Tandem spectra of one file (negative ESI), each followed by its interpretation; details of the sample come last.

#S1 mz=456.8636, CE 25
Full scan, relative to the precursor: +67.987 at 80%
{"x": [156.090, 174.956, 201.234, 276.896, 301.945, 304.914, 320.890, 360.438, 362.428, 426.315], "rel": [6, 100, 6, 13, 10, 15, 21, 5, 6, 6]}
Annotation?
Likely inorganic or metal-containing ion. Observed at 0.6 min.

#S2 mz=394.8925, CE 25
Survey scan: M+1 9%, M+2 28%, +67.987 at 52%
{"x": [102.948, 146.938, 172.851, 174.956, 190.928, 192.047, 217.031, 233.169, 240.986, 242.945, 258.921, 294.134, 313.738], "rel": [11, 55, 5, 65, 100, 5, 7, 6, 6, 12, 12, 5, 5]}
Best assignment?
Likely inorganic or metal-containing ion. Observed at 0.6 min.

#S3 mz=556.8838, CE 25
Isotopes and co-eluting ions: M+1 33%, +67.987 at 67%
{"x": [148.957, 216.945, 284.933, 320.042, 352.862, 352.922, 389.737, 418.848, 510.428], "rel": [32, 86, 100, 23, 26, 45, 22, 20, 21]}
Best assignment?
Likely inorganic or metal-containing ion. Observed at 0.7 min.

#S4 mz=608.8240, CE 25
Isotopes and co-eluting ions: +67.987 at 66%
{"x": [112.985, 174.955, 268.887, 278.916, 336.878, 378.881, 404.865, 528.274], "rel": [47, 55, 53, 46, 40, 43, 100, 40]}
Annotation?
Likely inorganic or metal-containing ion. Observed at 0.6 min.

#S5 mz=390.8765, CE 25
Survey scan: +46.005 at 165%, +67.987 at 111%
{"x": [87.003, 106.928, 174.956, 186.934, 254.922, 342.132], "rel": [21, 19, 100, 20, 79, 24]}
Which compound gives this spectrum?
Likely inorganic or metal-containing ion. Observed at 0.6 min.

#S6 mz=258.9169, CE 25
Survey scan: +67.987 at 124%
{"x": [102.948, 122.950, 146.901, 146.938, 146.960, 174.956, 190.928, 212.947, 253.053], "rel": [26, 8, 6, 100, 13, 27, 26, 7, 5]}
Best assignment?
Likely inorganic or metal-containing ion. Observed at 0.6 min.

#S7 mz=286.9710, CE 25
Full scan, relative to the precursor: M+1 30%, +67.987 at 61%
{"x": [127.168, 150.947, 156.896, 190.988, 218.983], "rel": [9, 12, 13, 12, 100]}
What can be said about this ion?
Likely inorganic or metal-containing ion. Observed at 0.6 min.

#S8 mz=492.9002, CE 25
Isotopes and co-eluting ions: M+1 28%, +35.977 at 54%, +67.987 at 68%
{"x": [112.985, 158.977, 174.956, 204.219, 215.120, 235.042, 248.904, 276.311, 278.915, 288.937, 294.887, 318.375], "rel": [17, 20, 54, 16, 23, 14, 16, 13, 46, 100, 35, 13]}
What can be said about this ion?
Likely inorganic or metal-containing ion. Observed at 0.6 min.

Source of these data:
Organism or sample type: Homo sapiens
Mass spectrometer: ABI Sciex 6600 TripleTOF
Material: Cultured cells
Genotype: circLARP2 knockout
Strain: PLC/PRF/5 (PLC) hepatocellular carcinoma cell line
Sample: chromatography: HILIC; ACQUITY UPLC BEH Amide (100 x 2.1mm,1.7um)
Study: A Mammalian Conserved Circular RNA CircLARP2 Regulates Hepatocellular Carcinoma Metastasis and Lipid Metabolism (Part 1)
